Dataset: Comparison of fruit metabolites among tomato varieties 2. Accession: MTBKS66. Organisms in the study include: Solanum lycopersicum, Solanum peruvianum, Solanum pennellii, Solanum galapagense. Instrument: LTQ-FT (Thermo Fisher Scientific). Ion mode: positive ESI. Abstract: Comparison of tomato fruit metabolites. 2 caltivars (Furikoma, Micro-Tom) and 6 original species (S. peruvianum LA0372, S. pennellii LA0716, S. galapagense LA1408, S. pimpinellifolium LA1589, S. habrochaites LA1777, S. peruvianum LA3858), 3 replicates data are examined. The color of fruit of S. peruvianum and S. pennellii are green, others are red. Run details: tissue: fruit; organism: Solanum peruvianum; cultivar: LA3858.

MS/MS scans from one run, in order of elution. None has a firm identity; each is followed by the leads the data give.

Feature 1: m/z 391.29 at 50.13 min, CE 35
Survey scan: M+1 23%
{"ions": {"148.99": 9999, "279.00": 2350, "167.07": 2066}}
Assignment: Reads as siloxane background ion. A better scan would help confirm this. Estimated probability 0.93.

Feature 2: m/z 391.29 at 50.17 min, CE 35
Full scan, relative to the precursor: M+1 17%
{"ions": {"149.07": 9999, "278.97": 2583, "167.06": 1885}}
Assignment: Reads as siloxane background ion. A better scan would help confirm this. Estimated probability 0.93.

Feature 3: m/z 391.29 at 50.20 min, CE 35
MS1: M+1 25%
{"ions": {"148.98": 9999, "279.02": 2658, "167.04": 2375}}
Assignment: Reads as siloxane background ion. A better scan would help confirm this. Estimated probability 0.93.

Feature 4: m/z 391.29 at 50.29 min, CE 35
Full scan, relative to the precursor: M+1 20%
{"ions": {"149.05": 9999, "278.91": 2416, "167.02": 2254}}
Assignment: Reads as siloxane background ion. A better scan would help confirm this. Estimated probability 0.93.

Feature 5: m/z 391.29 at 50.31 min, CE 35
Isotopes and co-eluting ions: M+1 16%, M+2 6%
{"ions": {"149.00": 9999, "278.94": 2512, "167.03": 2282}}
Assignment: Reads as siloxane background ion. A better scan would help confirm this. Estimated probability 0.93.

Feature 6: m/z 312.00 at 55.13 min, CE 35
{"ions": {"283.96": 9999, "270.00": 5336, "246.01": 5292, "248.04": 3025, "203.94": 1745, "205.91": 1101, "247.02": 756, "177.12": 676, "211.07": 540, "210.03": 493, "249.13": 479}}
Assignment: Reads as inorganic or metal-containing ion. A better scan would help confirm this. Estimated probability 0.78.

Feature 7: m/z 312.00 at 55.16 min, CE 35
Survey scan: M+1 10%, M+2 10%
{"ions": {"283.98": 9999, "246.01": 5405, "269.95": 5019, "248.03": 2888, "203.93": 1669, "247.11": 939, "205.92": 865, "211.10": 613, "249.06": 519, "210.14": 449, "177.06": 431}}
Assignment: Reads as inorganic or metal-containing ion. A better scan would help confirm this. Estimated probability 0.78.

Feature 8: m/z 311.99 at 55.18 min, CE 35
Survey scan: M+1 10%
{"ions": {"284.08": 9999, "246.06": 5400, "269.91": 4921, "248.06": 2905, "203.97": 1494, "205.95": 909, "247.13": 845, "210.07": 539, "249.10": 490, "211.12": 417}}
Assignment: Reads as inorganic or metal-containing ion. A better scan would help confirm this. Estimated probability 0.78.

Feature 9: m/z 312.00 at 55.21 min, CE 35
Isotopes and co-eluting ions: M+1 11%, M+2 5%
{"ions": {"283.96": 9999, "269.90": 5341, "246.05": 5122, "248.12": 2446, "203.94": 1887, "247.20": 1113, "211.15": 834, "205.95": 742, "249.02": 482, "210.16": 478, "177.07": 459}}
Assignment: Reads as inorganic or metal-containing ion. A better scan would help confirm this. Estimated probability 0.78.

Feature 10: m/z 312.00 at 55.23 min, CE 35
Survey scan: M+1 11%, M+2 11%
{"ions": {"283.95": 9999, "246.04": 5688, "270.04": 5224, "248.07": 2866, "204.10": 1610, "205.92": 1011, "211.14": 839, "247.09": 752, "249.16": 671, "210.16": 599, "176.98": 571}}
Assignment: Reads as inorganic or metal-containing ion. A better scan would help confirm this. Estimated probability 0.78.

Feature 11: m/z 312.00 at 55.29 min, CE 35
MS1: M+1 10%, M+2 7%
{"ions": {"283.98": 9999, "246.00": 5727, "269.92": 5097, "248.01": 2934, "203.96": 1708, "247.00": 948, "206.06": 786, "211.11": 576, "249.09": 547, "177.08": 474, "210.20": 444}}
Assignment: Reads as inorganic or metal-containing ion. A better scan would help confirm this. Estimated probability 0.78.

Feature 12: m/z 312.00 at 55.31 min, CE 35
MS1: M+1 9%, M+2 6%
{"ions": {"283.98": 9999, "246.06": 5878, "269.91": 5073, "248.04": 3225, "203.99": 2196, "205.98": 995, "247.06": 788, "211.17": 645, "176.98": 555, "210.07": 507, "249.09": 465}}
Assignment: Reads as inorganic or metal-containing ion. A better scan would help confirm this. Estimated probability 0.78.

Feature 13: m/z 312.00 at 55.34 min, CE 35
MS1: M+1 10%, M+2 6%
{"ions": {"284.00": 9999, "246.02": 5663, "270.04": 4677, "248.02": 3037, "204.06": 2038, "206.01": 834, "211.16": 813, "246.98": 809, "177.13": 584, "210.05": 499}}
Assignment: Reads as inorganic or metal-containing ion. A better scan would help confirm this. Estimated probability 0.78.

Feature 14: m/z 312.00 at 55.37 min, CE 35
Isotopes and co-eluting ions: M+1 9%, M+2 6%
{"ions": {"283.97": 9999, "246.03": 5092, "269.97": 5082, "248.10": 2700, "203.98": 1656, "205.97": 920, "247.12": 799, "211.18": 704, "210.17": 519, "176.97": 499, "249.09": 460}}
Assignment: Reads as inorganic or metal-containing ion. A better scan would help confirm this. Estimated probability 0.78.

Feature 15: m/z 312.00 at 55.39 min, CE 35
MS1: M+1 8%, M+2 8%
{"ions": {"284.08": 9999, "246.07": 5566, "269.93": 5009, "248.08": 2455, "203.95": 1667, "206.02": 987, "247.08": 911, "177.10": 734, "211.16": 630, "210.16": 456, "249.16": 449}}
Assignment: Reads as inorganic or metal-containing ion. A better scan would help confirm this. Estimated probability 0.78.
